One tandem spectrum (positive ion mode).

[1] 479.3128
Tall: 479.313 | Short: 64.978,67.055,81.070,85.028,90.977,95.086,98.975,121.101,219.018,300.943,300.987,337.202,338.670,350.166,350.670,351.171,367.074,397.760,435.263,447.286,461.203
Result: Best ion formula, uncertain: C24H48O7P+. This ion alone may not settle the call. tR 660 s. CE 40.

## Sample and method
Organism or sample type: Triticum aestivum
Mass spectrometer: Thermo Q Exactive HF-X Orbitrap
Method: positive polarity, C18
Material: grain
Extract: 80% methanol
Strain: Zhoumai 22
This injection: sample source: wheat grains; cultivar: ZM22
Data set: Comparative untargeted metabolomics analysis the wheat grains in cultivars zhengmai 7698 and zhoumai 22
